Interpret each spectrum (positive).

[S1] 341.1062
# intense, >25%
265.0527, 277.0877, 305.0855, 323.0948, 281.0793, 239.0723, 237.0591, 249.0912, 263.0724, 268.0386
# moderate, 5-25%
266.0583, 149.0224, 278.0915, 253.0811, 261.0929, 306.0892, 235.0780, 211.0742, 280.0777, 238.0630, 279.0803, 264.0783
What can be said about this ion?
Likely formula C19H16O6 ([M+H]+, ion C19H17O6+). Confidence 0.94. tR 1.9 min.
Peak formulas, by exact mass: m/z 323.0948 C19H15O5+ (loss of H2O); m/z 281.0793 C17H13O4+ (loss of C2H4O2); m/z 277.0877 C18H13O3+ (loss of CH2O2 + H2O); m/z 263.0724 C17H11O3+ (loss of C2H6O3); m/z 261.0929 C18H13O2+ (loss of CH4O4); m/z 249.0912 C17H13O2+ (loss of C2H4O4); m/z 239.0723 C15H11O3+; m/z 235.0780 C16H11O2+; m/z 211.0742 C14H11O2+; m/z 149.0224 C8H5O3+

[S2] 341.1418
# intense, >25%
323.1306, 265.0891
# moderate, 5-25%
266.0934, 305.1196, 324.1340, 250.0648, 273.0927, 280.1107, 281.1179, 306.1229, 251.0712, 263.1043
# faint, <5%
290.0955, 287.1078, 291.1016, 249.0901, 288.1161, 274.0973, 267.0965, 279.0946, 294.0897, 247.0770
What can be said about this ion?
Likely formula C20H20O5 ([M+H]+, ion C20H21O5+). Confidence 0.87. tR 1.9 min.
Ranked candidates for C20H20O5 [M+H]+: Hydranthomycin, COc1cccc2c1C(O)c1ccc3c(c1C2O)C(=O)CC(C)(O)C3, p=27%; Rubiginone L, COc1cccc2c1C(=O)c1ccc3c(c1C2O)C(O)CC(C)C3O, p=4%; COc1cccc2c1Cc1c(O)cc3c(c1C2=O)C(O)CC(C)(O)C3, p=4%; other, p=65%
Peak formulas, by exact mass: m/z 323.1306 C20H19O4+ (loss of H2O); m/z 305.1196 C20H17O3+ (loss of 2 H2O); m/z 281.1179 C18H17O3+ (loss of C2H4O2); m/z 273.0927 C19H13O2+ (loss of CH8O3); m/z 263.1043 C18H15O2+ (loss of C2H6O3); m/z 251.0712 C16H11O3+ (loss of C4H10O2)

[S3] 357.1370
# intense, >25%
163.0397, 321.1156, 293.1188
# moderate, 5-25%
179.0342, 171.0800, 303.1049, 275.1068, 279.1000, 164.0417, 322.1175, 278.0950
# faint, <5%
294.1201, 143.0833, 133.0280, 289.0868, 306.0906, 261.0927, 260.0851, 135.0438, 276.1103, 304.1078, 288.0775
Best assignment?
Likely formula C20H20O6 ([M+H]+, ion C20H21O6+). Confidence 0.86. tR 1.8 min.
Peak formulas, by exact mass: m/z 321.1156 C20H17O4+ (loss of 2 H2O); m/z 303.1049 C20H15O3+ (loss of 3 H2O); m/z 293.1188 C19H17O3+ (loss of CH2O2 + H2O); m/z 279.1000 C18H15O3+ (loss of C2H6O3); m/z 275.1068 C19H15O2+ (loss of CH6O4); m/z 179.0342 C9H7O4+; m/z 171.0800 C12H11O+; m/z 163.0397 C9H7O3+

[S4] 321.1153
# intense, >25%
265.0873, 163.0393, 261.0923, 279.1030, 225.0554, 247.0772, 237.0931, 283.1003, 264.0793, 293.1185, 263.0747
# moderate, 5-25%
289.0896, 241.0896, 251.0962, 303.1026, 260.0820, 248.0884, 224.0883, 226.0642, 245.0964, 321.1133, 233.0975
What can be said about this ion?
Tentative composition C20H17O4+. Possibly formed in the source. Confidence 0.86. tR 1.9 min.
Peak formulas, by exact mass: m/z 321.1133 C20H17O4+ (precursor); m/z 303.1026 C20H15O3+ (loss of H2O); m/z 293.1185 C19H17O3+ (loss of CO); m/z 279.1030 C18H15O3+ (loss of C2H2O); m/z 265.0873 C17H13O3+ (loss of C3H4O); m/z 261.0923 C18H13O2+ (loss of C2H4O2); m/z 247.0772 C17H11O2+ (loss of C3H6O2); m/z 245.0964 C18H13O+ (loss of C2H4O3); m/z 237.0931 C16H13O2+ (loss of C4H4O2); m/z 233.0975 C17H13O+ (loss of C3H4O3); m/z 225.0554 C14H9O3+ (loss of C6H8O); m/z 163.0393 C9H7O3+

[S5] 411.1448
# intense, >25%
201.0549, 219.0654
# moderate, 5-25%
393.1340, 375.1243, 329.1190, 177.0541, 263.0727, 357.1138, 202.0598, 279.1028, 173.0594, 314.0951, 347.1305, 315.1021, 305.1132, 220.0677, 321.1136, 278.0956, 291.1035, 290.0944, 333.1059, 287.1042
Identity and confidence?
Likely formula C23H22O7 ([M+H]+, ion C23H23O7+). Confidence 0.72. tR 1.9 min.
Peak formulas, by exact mass: m/z 393.1340 C23H21O6+ (loss of H2O); m/z 375.1243 C23H19O5+ (loss of 2 H2O); m/z 357.1138 C23H17O4+ (loss of 3 H2O); m/z 347.1305 C22H19O4+ (loss of CH2O2 + H2O); m/z 329.1190 C22H17O3+ (loss of CH6O4); m/z 321.1136 C20H17O4+ (loss of C3H6O3); m/z 315.1021 C21H15O3+ (loss of C2H8O4); m/z 287.1042 C20H15O2+; m/z 279.1028 C18H15O3+; m/z 263.0727 C17H11O3+; m/z 219.0654 C12H11O4+; m/z 201.0549 C12H9O3+; m/z 177.0541 C10H9O3+; m/z 173.0594 C11H9O2+

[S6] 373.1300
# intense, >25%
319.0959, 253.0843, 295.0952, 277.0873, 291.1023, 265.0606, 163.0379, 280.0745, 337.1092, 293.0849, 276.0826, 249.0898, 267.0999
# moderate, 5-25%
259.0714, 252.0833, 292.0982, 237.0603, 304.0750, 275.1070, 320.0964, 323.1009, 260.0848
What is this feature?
Likely formula C20H20O7 ([M+H]+, ion C20H21O7+). Confidence 0.77. tR 1.4 min.
Ranked candidates for C20H20O7 [M+H]+: Spectomycin A1, COC(=CC(=O)O)C1c2cc3cccc(OC)c3c(O)c2C(=O)CC1(C)O, p=18%; other, p=82%
Peak formulas, by exact mass: m/z 337.1092 C20H17O5+ (loss of 2 H2O); m/z 319.0959 C20H15O4+ (loss of 3 H2O); m/z 295.0952 C18H15O4+ (loss of C2H6O3); m/z 277.0873 C18H13O3+ (loss of C2H8O4); m/z 275.1070 C19H15O2+ (loss of CH6O5); m/z 267.0999 C17H15O3+; m/z 253.0843 C16H13O3+; m/z 249.0898 C17H13O2+; m/z 163.0379 C9H7O3+

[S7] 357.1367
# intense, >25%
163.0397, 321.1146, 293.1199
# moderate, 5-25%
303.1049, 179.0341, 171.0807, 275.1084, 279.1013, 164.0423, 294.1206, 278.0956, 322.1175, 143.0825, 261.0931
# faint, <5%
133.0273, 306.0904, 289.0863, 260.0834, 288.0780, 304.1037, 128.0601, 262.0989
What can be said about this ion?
Likely formula C20H20O6 ([M+H]+, ion C20H21O6+). Confidence 0.86. tR 1.8 min.
Peak formulas, by exact mass: m/z 321.1146 C20H17O4+ (loss of 2 H2O); m/z 303.1049 C20H15O3+ (loss of 3 H2O); m/z 293.1199 C19H17O3+ (loss of CH2O2 + H2O); m/z 289.0863 C19H13O3+ (loss of CH8O3); m/z 279.1013 C18H15O3+ (loss of C2H6O3); m/z 275.1084 C19H15O2+ (loss of CH6O4); m/z 261.0931 C18H13O2+ (loss of C2H8O4); m/z 179.0341 C9H7O4+; m/z 171.0807 C12H11O+; m/z 163.0397 C9H7O3+; m/z 133.0273 C8H5O2+

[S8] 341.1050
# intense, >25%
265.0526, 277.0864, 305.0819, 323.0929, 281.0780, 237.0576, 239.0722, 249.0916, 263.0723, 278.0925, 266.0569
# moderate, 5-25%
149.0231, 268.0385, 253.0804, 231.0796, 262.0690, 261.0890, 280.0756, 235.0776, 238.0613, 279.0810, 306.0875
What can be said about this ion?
Likely formula C19H16O6 ([M+H]+, ion C19H17O6+). Confidence 0.94. tR 1.8 min.
Peak formulas, by exact mass: m/z 323.0929 C19H15O5+ (loss of H2O); m/z 305.0819 C19H13O4+ (loss of 2 H2O); m/z 281.0780 C17H13O4+ (loss of C2H4O2); m/z 277.0864 C18H13O3+ (loss of CH2O2 + H2O); m/z 263.0723 C17H11O3+ (loss of C2H6O3); m/z 261.0890 C18H13O2+ (loss of CH4O4); m/z 249.0916 C17H13O2+ (loss of C2H4O4); m/z 239.0722 C15H11O3+; m/z 235.0776 C16H11O2+; m/z 231.0796 C17H11O+; m/z 149.0231 C8H5O3+

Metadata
Source: Streptomyces sp. QL37
MS platform: microTOF LC
Preparation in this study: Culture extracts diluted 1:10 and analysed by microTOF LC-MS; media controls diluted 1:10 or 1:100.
Medium: minimal medium (MM)
Genotype: overexpression of SARP under ermE promoter
Title: Streptomyces species QL37 standards
MassIVE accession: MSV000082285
